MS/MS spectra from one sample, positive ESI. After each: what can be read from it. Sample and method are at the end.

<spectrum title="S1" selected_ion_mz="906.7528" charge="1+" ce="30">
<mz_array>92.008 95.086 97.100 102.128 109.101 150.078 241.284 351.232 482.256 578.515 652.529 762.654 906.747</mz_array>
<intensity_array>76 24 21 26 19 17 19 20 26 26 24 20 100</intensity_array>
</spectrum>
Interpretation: Best ion formula, uncertain: C58H100NO6+. A better scan would help confirm this. Retention time: 1459 s.

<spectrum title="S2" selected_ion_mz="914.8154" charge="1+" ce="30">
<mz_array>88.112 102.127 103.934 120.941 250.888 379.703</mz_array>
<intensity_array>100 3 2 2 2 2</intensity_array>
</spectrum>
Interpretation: Best ion formula, uncertain: C58H108NO6+. Retention time: 1459 s.

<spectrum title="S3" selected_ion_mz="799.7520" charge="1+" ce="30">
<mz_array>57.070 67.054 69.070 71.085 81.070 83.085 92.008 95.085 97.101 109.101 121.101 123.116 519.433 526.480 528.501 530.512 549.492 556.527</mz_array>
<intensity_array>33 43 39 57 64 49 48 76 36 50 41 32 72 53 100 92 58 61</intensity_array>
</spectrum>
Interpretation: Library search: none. Formula: undetermined. Low-mass fragments fit 123.116 C9H15+, 121.101 C9H13+, 109.101 C8H13+, 97.101 C7H13+, 95.085 C7H11+, 83.085 C6H11+, 81.070 C6H9+, 71.085 C5H11+, 69.070 C5H9+, 67.054 C5H7+, 57.070 C4H9+. Retention time: 1460 s.

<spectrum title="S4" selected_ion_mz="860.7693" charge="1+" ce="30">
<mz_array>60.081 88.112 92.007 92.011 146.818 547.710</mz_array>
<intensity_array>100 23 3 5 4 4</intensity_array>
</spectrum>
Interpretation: Best ion formula, uncertain: C54H102NO6+. Retention time: 1460 s.

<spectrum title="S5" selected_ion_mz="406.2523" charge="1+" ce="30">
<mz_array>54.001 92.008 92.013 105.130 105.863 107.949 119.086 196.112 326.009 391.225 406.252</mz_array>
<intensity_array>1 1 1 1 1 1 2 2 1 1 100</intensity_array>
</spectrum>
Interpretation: Ion formula C30H32N+; adduct and structure open. A better scan would help confirm this. Retention time: 1460 s.

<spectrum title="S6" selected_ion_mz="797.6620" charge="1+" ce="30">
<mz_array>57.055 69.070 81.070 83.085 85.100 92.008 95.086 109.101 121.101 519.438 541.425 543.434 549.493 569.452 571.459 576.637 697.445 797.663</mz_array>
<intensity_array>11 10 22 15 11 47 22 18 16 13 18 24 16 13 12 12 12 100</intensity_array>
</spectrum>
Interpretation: Ion formula C49H90NaO6+; adduct and structure open. A better scan would help confirm this. Retention time: 1461 s.

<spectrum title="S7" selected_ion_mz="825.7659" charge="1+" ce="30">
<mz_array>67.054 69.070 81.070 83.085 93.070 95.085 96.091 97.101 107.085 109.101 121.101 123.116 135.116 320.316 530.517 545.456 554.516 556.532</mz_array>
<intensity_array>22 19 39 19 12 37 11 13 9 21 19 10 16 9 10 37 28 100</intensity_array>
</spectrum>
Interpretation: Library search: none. Formula: undetermined. Low-mass fragments fit 135.116 C10H15+, 123.116 C9H15+, 121.101 C9H13+, 109.101 C8H13+, 107.085 C8H11+, 97.101 C7H13+, 95.085 C7H11+, 93.070 C7H9+, 83.085 C6H11+, 81.070 C6H9+, 69.070 C5H9+, 67.054 C5H7+. Retention time: 1461 s.

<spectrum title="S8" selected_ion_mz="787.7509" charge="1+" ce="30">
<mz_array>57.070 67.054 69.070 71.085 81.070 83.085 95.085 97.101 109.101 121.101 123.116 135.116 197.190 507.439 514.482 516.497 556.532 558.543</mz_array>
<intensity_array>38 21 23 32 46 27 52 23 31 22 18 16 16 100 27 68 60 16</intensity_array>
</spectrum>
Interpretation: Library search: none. Formula: undetermined. Low-mass fragments fit 135.116 C10H15+, 123.116 C9H15+, 121.101 C9H13+, 109.101 C8H13+, 97.101 C7H13+, 95.085 C7H11+, 83.085 C6H11+, 81.070 C6H9+, 71.085 C5H11+, 69.070 C5H9+, 67.054 C5H7+, 57.070 C4H9+. Retention time: 1462 s.

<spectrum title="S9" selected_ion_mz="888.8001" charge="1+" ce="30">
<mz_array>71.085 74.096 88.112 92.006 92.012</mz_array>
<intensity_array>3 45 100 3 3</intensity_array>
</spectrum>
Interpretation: Best ion formula, uncertain: C56H106NO6+. Retention time: 1462 s.

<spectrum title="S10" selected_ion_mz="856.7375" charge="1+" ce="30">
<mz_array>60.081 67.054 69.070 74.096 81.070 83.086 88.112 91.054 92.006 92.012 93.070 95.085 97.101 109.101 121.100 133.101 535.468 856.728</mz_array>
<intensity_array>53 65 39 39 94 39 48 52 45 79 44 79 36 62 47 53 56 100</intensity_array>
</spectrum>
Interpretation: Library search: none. Formula: undetermined. Low-mass fragments fit 133.101 C10H13+, 121.100 C9H13+, 109.101 C8H13+, 97.101 C7H13+, 95.085 C7H11+, 93.070 C7H9+, 91.054 C7H7+, 88.112 C5H14N+, 83.086 C6H11+, 81.070 C6H9+, 74.096 C4H12N+, 69.070 C5H9+, 67.054 C5H7+, 60.081 C3H10N+. Commonly read as 91.054 (benzyl or tropylium), though other structures fit. Retention time: 1463 s.

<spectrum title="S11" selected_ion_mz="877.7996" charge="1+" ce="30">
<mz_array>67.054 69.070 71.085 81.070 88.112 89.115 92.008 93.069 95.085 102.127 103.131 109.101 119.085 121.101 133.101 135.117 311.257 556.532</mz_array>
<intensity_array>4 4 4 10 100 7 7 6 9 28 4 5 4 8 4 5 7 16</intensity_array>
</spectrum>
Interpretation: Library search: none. Formula: undetermined. Low-mass fragments fit 121.101 C9H13+, 109.101 C8H13+, 102.127 C6H16N+, 95.085 C7H11+, 93.069 C7H9+, 88.112 C5H14N+, 81.070 C6H9+. Retention time: 1463 s.

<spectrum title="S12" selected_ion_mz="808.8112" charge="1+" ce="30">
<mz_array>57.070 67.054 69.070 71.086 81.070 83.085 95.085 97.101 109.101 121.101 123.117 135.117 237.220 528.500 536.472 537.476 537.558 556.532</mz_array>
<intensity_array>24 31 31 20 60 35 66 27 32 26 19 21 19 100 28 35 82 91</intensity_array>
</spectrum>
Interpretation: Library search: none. Formula: undetermined. Low-mass fragments fit 135.117 C10H15+, 123.117 C9H15+, 121.101 C9H13+, 109.101 C8H13+, 97.101 C7H13+, 95.085 C7H11+, 83.085 C6H11+, 81.070 C6H9+, 71.086 C5H11+, 69.070 C5H9+, 67.054 C5H7+, 57.070 C4H9+. Retention time: 1464 s.

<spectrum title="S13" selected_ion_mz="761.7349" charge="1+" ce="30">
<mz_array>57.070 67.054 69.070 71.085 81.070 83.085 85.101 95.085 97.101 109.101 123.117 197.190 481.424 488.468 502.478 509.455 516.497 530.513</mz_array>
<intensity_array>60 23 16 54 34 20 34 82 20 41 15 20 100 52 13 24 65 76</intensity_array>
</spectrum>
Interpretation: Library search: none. Formula: undetermined. Low-mass fragments fit 123.117 C9H15+, 109.101 C8H13+, 97.101 C7H13+, 95.085 C7H11+, 85.101 C6H13+, 83.085 C6H11+, 81.070 C6H9+, 71.085 C5H11+, 69.070 C5H9+, 67.054 C5H7+, 57.070 C4H9+. Retention time: 1464 s.

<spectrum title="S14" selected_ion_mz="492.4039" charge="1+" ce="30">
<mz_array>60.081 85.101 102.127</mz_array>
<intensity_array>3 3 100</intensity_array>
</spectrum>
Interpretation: Best ion formula, uncertain: C30H54NO4+. Retention time: 1465 s.

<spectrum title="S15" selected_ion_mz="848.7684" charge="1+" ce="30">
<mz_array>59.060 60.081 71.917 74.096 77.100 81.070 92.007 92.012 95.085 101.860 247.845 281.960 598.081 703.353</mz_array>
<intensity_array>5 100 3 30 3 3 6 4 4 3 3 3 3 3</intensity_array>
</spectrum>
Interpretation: Best ion formula, uncertain: C53H102NO6+. Retention time: 1465 s.
Peak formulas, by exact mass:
- 95.085 = C7H11+

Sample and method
Source: Mus musculus
Mass spectrometer: Thermo Q Exactive Orbitrap
Treatment: iso-FA 16:0[D7] tracer
Genotype: Bckdha knockout
Time: 96 h
Strain: 3T3-L1
Cobalamin: 500 nM
Material: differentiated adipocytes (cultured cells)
Dose: 100 uM
Data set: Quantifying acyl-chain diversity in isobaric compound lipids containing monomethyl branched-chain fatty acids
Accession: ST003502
